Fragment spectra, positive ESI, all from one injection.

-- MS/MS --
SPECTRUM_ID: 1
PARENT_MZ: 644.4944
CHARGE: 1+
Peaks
[86.913,14.5] [89.059,100.0](C4H9O2+) [133.086,79.1](C6H13O3+) [177.113,18.3](C8H17O4+)
[222.132,14.0] [248.222,13.8](C13H30NO3+) [279.862,16.1] [467.045,15.9]
[615.573,14.0]
Interpretation: [M+NH4]+ of C32H66O11; a weak lead is CCCCCCCCCCCCOCCOCCOCCOCCOCCOCCOCCOCCOCCOCCO or something close to it. Likely class: Organooxygen compounds. Retention 1357 s. Energy setting: 30.
Candidates for C32H66O11 [M+NH4]+, with the chance of each: CCCCCCCCCCCCOCCOCCOCCOCCOCCOCCOCCOCCOCCOCCO: 56%; CCCCCCCCCCCCC(O)COCCOCCOCCOCCOCCOCCOCCOCCOCCO: 4%; not listed: 40%

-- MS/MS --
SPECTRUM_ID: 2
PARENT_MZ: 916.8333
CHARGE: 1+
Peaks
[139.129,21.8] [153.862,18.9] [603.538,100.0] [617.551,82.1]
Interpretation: Ion formula C58H110NO6+; adduct and structure open. Retention 1357 s. Energy setting: 30.

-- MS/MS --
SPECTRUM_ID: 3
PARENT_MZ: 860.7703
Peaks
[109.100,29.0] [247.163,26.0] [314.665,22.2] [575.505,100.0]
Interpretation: Best ion formula, uncertain: C54H102NO6+. Retention 1357 s. Energy setting: 30.

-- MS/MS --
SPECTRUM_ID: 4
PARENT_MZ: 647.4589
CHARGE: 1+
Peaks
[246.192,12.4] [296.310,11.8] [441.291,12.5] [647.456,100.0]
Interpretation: [M+H]+ of C42H63O3P; best candidate, uncertain: Irgafos 168, CC(C)(C)c1ccc(OP(Oc2ccc(C(C)(C)C)cc2C(C)(C)C)Oc2ccc(C(C)(C)C)cc2C(C)(C)C)c(C(C)(C)C)c1. Retention 1357 s. Energy setting: 30.

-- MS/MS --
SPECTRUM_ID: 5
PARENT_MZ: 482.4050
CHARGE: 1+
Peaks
[57.070,1.9] [59.049,2.6] [59.060,1.3] [71.086,1.4]
[73.065,1.0] [85.101,1.2] [87.044,2.2] [88.112,5.6]
[89.060,96.7] [102.127,3.8] [107.070,3.3] [131.070,1.1]
[133.086,100.0] [134.089,1.4] [149.117,3.2] [151.097,2.3]
[177.112,32.3] [195.122,7.3](C8H19O5+) [221.138,1.6] [239.149,6.8](C10H23O6+)
[283.175,55.8](C12H27O7+ (loss of C13H29N)) [284.177,2.3]
Interpretation: Ion C25H56NO7+, likely [M+NH4]+ of C25H52O7; structure open. Retention 1358 s. Energy setting: 30.
Candidates for C25H52O7 [M+NH4]+, with the chance of each: CCCCCCCCCCCCCOCCOCCOCCOCCOCCOCCO: 27%; CCCCCCCCCCCC(C)OCCOCCOCCOCCOCCOCCO (in silico): 8%; not listed: 65%

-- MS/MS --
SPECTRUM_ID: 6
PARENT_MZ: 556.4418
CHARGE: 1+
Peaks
[89.059,95.0](C4H9O2+) [133.086,100.0](C6H13O3+) [177.112,40.0](C8H17O4+) [371.230,22.1]
Interpretation: [M+NH4]+ of C28H58O9; probably Octaethylene glycol monododecyl ether, CCCCCCCCCCCCOCCOCCOCCOCCOCCOCCOCCOCCO or a near isomer. Retention 1358 s. Energy setting: 30.
Candidates for C28H58O9 [M+NH4]+, with the chance of each: Octaethylene glycol monododecyl ether, CCCCCCCCCCCCOCCOCCOCCOCCOCCOCCOCCOCCO: 75%; not listed: 25%

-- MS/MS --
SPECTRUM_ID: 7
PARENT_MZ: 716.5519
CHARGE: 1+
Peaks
[82.931,21.3] [89.060,85.7](C4H9O2+) [133.086,100.0](C6H13O3+) [351.239,24.7]
[576.809,26.7]
Interpretation: Ion C36H78NO12+, likely [M+NH4]+ of C36H74O12; structure open. A better scan would help confirm this. Retention 1358 s. Energy setting: 30.
Candidates for C36H74O12 [M+NH4]+, with the chance of each: CCCCCCCCCCCCCCOCCOCCOCCOCCOCCOCCOCCOCCOCCOCCOCCO: 37%; not listed: 63%

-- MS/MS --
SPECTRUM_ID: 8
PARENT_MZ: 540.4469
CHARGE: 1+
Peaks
[70.987,12.1] [89.060,100.0] [133.086,86.3] [177.113,33.5]
[217.277,12.2] [327.201,23.4](C14H31O8+)
Interpretation: [M+NH4]+ of C28H58O8; a weak lead is CCCCCCCCCCCCCCOCCOCCOCCOCCOCCOCCOCCO or something close to it. Retention 1359 s. Energy setting: 30.
Candidates for C28H58O8 [M+NH4]+, with the chance of each: CCCCCCCCCCCCCCOCCOCCOCCOCCOCCOCCOCCO: 60%; not listed: 40%

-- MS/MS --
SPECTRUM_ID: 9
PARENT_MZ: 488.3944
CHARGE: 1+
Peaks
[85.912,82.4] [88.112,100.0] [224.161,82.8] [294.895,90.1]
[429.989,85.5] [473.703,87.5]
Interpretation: Best ion formula, uncertain: C27H54NO6+. Some main peaks are unassigned, so the spectrum may be mixed. Retention 1359 s. Energy setting: 30.

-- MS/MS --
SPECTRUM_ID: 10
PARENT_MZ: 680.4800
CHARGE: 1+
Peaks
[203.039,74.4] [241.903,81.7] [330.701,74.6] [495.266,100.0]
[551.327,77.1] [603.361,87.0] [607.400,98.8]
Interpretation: [M+NH4]+ of C42H63O4P; best candidate, uncertain: Tris(2,4-di-tert-butylphenyl)phosphate, CC(C)(C)c1ccc(OP(=O)(Oc2ccc(C(C)(C)C)cc2C(C)(C)C)Oc2ccc(C(C)(C)C)cc2C(C)(C)C)c(C(C)(C)C)c1. Some main peaks are unassigned, so the spectrum may be mixed. Retention 1359 s. Energy setting: 30.

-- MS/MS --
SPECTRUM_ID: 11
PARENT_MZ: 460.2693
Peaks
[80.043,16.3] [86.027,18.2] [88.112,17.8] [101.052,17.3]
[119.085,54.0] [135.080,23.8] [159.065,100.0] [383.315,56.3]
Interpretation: Small ions: 159.065 C7H11O4+, 135.080 C9H11O+, 119.085 C9H11+, 88.112 C5H14N+. No confident formula. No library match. The spectrum may be mixed. Retention 1359 s. Energy setting: 30.

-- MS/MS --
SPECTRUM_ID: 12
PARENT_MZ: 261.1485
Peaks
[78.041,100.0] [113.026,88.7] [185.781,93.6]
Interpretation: Best ion formula, uncertain: C16H21O3+. Another ion of the same compound would help confirm this. Some main peaks are unassigned, so the spectrum may be mixed. Retention 1359 s. Energy setting: 30.

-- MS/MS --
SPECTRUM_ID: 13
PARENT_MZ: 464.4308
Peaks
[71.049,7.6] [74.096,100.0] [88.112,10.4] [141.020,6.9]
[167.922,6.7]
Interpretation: Small ions: 74.096 C4H12N+, 71.049 C4H7O+. No confident formula. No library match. The spectrum may be mixed. Retention 1359 s. Energy setting: 30.

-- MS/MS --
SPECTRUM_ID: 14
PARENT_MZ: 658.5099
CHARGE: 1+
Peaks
[87.044,10.7](C4H7O2+) [89.060,100.0](C4H9O2+) [133.086,96.6](C6H13O3+) [177.112,24.0](C8H17O4+)
[459.277,10.1]
Interpretation: Ion C33H72NO11+, likely [M+NH4]+ of C33H68O11; structure open. Retention 1359 s. Energy setting: 30.
Candidates for C33H68O11 [M+NH4]+, with the chance of each: C13-Alcohol-10-ethoxylate, CCCCCCCCCCCCCOCCOCCOCCOCCOCCOCCOCCOCCOCCOCCO: 23%; CCCCCCCCCCCC(C)OCCOCCOCCOCCOCCOCCOCCOCCOCCOCCO: 20%; CC(C)CCCCCCCCCCOCCOCCOCCOCCOCCOCCOCCOCCOCCOCCO: 5%; not listed: 52%

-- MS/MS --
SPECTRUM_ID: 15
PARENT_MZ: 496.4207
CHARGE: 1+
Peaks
[89.059,100.0] [91.033,14.9] [133.086,71.6] [177.112,40.3]
[283.175,48.8](C12H27O7+) [292.132,14.5] [356.417,14.6]
Interpretation: Ion C26H58NO7+, likely [M+NH4]+ of C26H54O7; structure open. Retention 1360 s. Energy setting: 30.
Candidates for C26H54O7 [M+NH4]+, with the chance of each: 3,6,9,12,15,18-Hexaoxadotriacontan-1-ol, CCCCCCCCCCCCCCOCCOCCOCCOCCOCCOCCO: 30%; CCCCCCCCCCCCC(C)OCCOCCOCCOCCOCCOCCO (in silico): 7%; not listed: 63%

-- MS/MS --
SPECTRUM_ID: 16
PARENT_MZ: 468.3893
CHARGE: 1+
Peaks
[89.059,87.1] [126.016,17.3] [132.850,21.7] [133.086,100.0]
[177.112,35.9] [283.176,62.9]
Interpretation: Ion C24H54NO7+, likely [M+NH4]+ of C24H50O7; structure open. Retention 1360 s. Energy setting: 30.
Candidates for C24H50O7 [M+NH4]+, with the chance of each: Hexaethylene glycol monododecyl ether, CCCCCCCCCCCCOCCOCCOCCOCCOCCOCCO: 15%; CCCCCCCCCCC(C)OCCOCCOCCOCCOCCOCCO (in silico): 5%; CCCCCCCC(CCCC)OCCOCCOCCOCCOCCOCCO: 4%; not listed: 76%

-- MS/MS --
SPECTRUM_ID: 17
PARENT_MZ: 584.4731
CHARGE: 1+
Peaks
[89.060,100.0](C4H9O2+) [133.086,73.8](C6H13O3+) [177.112,20.5](C8H17O4+) [200.987,10.7]
[319.971,11.5] [371.229,19.0]
Interpretation: [M+NH4]+ of C30H62O9; a weak lead is CCCCCCCCCCCCCCOCCOCCOCCOCCOCCOCCOCCOCCO or something close to it. Likely class: Organooxygen compounds. Retention 1360 s. Energy setting: 30.
Candidates for C30H62O9 [M+NH4]+, with the chance of each: CCCCCCCCCCCCCCOCCOCCOCCOCCOCCOCCOCCOCCO: 60%; not listed: 40%

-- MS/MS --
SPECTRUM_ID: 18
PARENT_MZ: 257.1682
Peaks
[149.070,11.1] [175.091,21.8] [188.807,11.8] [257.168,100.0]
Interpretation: Best ion formula, uncertain: C13H25N2OS+. A better scan would help confirm this. Retention 1360 s. Energy setting: 30.

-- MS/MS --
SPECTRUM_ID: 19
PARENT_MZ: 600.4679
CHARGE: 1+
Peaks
[89.059,87.5](C4H9O2+) [133.086,100.0](C6H13O3+) [177.113,25.9] [227.211,11.9]
[267.847,12.1] [415.257,12.2]
Interpretation: [M+NH4]+ of C30H62O10; probably Polidocanol, CCCCCCCCCCCCOCCOCCOCCOCCOCCOCCOCCOCCOCCO or a near isomer. Retention 1360 s. Energy setting: 30.
Candidates for C30H62O10 [M+NH4]+, with the chance of each: Polidocanol, CCCCCCCCCCCCOCCOCCOCCOCCOCCOCCOCCOCCOCCO: 85%; not listed: 15%

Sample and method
Sample origin: Caenorhabditis elegans
Instrument: Thermo Orbitrap ID-X Tribrid
Material: whole worms (day 1 adults)
Genotype: wild type
Time: day 1 adult
Medium: NGM plates with OP50, 51 mM NaCl
Method: positive mode lipidomics, C18
This injection: sample source: C.Elegans tissue
Dataset: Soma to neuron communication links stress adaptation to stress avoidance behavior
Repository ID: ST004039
